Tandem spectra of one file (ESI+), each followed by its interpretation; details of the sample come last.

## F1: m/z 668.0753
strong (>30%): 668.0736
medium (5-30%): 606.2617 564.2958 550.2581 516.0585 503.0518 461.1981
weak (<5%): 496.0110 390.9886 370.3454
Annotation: Unassigned. Retention time: 1.2 min.

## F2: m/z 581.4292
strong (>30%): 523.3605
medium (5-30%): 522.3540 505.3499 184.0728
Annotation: Ranked ion formulas (unconfirmed): C31H57N4O6+ (100% of fragment height); C29H62N2O7P+ (100% of fragment height). Precursor loses C3H9N to 522.3540. Retention time: 1.8 min.

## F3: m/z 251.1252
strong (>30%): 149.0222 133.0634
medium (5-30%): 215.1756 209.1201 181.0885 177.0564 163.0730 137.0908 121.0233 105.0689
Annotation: Best ion formula, uncertain: C12H20NaO4+. The call may need more than this one scan. Retention time: 1.0 min.

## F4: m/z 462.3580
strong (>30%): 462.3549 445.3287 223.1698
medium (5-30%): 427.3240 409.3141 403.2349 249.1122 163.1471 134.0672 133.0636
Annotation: Best ion formula, uncertain: C28H48NO4+. Retention time: 1.3 min.

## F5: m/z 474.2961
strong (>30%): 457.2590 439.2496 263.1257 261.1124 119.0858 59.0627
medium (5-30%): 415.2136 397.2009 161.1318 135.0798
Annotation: Small ions: 161.1318 C12H17+, 119.0858 C9H11+. Retention time: 1.1 min.

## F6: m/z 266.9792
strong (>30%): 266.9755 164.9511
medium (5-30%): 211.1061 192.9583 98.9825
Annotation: Reads as inorganic or metal-containing ion. Confidence 0.80. Retention time: 0.3 min.

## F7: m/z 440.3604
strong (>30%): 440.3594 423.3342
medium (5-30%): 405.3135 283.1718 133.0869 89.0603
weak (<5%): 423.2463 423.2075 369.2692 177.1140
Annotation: Best ion formula, uncertain: C22H50NO7+. A better scan would help confirm this. Retention time: 1.2 min.

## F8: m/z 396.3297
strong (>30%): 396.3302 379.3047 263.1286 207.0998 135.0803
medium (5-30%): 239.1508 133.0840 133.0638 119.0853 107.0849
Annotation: Small ions: 135.0803 C9H11O+, 119.0853 C9H11+, 107.0849 C8H11+. Retention time: 1.2 min.

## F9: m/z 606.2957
strong (>30%): 606.2955 [precursor]
medium (5-30%): 548.3367 547.2200 [C27H41KO7P+ (loss of C3H9N)]
weak (<5%): 589.4553 571.4435 526.4329 184.0723 104.1059 [C5H14NO+]
Annotation: Best ion formula, uncertain: C30H50KNO7P+. This ion alone may not settle the call. Confidence 0.54. Retention time: 1.3 min.

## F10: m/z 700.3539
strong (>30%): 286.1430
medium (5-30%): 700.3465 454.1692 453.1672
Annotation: Ranked ion formulas (unconfirmed): C27H59NO17P+ (94% of fragment height). Retention time: 0.6 min.

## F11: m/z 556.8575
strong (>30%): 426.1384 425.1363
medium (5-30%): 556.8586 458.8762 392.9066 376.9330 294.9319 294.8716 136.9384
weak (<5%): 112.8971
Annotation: Reads as inorganic or metal-containing ion. Confidence 0.80. Retention time: 0.5 min.

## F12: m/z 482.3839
strong (>30%): 482.3773 465.3569 [C28H49O5+ (loss of NH3)] 447.3449 [C28H47O4+ (loss of H2O + NH3)] 429.3365 [C28H45O3+ (loss of 2 H2O + NH3)] 411.3274 [C28H43O2+ (loss of H9NO3)]
medium (5-30%): 419.3552 401.3377 387.3279 315.2250 279.2355
Annotation: Likely formula C28H48O5 ([M+NH4]+, ion C28H52NO5+). Confidence 0.84. Retention time: 0.9 min.

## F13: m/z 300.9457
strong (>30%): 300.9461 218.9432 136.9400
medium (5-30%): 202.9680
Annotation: Reads as inorganic or metal-containing ion. Confidence 0.80. Retention time: 0.5 min.

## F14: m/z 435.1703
strong (>30%): 435.1716 [precursor] 229.0013 [C5H11O6P2+]
medium (5-30%): 379.1139 183.0399 165.0302 [C5H10O4P+] 117.0089
weak (<5%): 417.1538 334.1803 198.9887 147.0180
Annotation: Likely formula C19H32O7P2 ([M+H]+, ion C19H33O7P2+). A better scan would help confirm this. Confidence 0.76. Retention time: 1.9 min.
Candidates for C19H32O7P2 [M+H]+, with the chance of each: 0.13 CC(C)(C)c1ccc(OP2OCC(CO)(COP(O)O)CO2)c(C(C)(C)C)c1 (in silico); 0.87 none of these

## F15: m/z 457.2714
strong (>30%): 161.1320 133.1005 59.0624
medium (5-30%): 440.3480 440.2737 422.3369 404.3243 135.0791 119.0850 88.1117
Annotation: Small ions: 161.1320 C12H17+, 133.1005 C10H13+, 119.0850 C9H11+, 88.1117 C5H14N+. Retention time: 0.9 min.

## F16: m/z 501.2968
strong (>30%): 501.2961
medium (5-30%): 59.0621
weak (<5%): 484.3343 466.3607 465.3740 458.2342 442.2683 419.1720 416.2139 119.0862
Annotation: Best ion formula, uncertain: C28H41N2O6+. This ion alone may not settle the call. Retention time: 1.3 min.

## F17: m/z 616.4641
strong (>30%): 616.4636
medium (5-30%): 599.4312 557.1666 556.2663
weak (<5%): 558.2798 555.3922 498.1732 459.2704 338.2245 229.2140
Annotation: The ion is C30H66NO11+. A better scan would help confirm this. Retention time: 1.2 min.

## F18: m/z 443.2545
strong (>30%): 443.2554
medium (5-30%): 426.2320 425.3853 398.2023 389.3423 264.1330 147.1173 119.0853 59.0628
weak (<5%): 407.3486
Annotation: Small ions: 147.1173 C11H15+, 119.0853 C9H11+. Retention time: 1.1 min.

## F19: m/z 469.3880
strong (>30%): 469.3897 [precursor] 433.3671 [C28H49O3+ (loss of 2 H2O)] 415.3581 [C28H47O2+ (loss of 3 H2O)]
medium (5-30%): 451.3799 [C28H51O4+ (loss of H2O)] 397.3468 [C28H45O+ (loss of H8O4)] 367.3557 [C24H47O2+ (loss of C4H6O3)] 349.3433 291.2340
weak (<5%): 283.1787 263.2409
Annotation: Likely formula C28H52O5 ([M+H]+, ion C28H53O5+). Confidence 0.86. Retention time: 1.5 min.

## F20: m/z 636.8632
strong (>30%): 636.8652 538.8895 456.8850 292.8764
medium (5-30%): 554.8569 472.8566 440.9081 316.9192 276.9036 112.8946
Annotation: Reads as inorganic or metal-containing ion. Confidence 0.80. Retention time: 0.4 min.

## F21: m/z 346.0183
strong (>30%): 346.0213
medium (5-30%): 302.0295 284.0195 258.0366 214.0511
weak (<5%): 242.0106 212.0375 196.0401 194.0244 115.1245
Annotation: Reads as metal adduct ion. Confidence 0.65. Retention time: 0.5 min.

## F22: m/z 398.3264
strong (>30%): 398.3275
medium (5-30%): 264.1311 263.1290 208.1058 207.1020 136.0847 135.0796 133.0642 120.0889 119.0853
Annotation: Best ion formula, uncertain: C23H44NO4+. Retention time: 1.2 min.

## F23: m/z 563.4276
strong (>30%): 563.4292 [precursor]
medium (5-30%): 339.2518
weak (<5%): 504.2408 247.1696 [C16H23O2+]
Annotation: Best ion formula, uncertain: C32H60NaO6+. This ion alone may not settle the call. Confidence 0.83. Retention time: 1.9 min.

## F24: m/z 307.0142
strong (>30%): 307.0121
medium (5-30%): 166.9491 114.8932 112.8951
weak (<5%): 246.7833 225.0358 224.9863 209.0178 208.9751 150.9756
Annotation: Best ion formula, uncertain: C15H9NaO4P+. A better scan would help confirm this. Retention time: 0.4 min.

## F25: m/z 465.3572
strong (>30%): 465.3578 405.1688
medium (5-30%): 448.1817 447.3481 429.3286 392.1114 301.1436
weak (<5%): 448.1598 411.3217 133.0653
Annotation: Best ion formula, uncertain: C28H49O5+. A better scan would help confirm this. Retention time: 1.2 min.

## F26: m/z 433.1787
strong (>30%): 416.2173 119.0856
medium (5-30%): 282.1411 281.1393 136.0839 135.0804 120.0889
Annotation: Small ions: 135.0804 C9H11O+, 119.0856 C9H11+. Retention time: 1.1 min.

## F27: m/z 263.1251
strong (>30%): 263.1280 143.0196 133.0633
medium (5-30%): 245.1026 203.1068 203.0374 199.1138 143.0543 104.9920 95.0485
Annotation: Unassigned. Retention time: 1.0 min.

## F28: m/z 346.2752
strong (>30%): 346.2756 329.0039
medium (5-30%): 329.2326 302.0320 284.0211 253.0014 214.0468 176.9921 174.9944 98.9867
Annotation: Best ion formula, uncertain: C22H36NO2+. Retention time: 1.7 min.

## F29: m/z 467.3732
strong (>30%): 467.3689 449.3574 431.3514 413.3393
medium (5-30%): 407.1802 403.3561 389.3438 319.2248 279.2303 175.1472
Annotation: Precursor loses 2 H2O to 431.3514, 3 H2O to 413.3393, CH2O2 + H2O to 403.3561. Retention time: 1.2 min.

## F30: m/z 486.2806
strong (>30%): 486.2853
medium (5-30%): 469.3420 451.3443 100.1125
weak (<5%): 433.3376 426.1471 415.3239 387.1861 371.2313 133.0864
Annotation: Small ions: 133.0864 C6H13O3+, 100.1125 C6H14N+. Retention time: 0.6 min.

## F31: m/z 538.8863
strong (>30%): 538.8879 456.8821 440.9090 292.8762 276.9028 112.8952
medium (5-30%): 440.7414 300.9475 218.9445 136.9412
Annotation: Reads as inorganic or metal-containing ion. Confidence 0.80. Retention time: 0.4 min.

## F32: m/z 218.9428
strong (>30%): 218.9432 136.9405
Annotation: Reads as inorganic or metal-containing ion. Confidence 0.80. Retention time: 0.5 min.

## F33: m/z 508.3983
strong (>30%): 491.3748 [C30H51O5+ (loss of NH3)] 473.3602 [C30H49O4+ (loss of H2O + NH3)]
medium (5-30%): 508.4029 [precursor] 490.3484 455.3505 [C30H47O3+ (loss of 2 H2O + NH3)] 437.3477 [C26H47NO4+•] 403.3623 377.2762 223.1674 184.0738
Annotation: Likely formula C30H50O5 ([M+NH4]+, ion C30H54NO5+). A better scan would help confirm this. Confidence 0.91. Retention time: 1.2 min.

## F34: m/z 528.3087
strong (>30%): 528.3029 [precursor] 469.2928 [C25H44NO5P+•]
medium (5-30%): 511.3987 510.2936 425.2652 [C20H42O7P+ (loss of C7H5N)] 387.2892 [C25H39O3+ (loss of C2H8NO4P)] 339.2916 104.1069 [C5H14NO+]
weak (<5%): 504.3500 478.3438
Annotation: Tentatively the lipid LPE 22:5 (C27H46NO7P, [M+H]+). A better scan would help confirm this. Confidence 0.55. Retention time: 1.8 min.

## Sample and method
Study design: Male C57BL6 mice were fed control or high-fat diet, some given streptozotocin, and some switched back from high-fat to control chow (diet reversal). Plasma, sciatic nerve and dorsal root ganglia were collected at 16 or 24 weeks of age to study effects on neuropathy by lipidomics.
Sample: run type: pooled QC
Title: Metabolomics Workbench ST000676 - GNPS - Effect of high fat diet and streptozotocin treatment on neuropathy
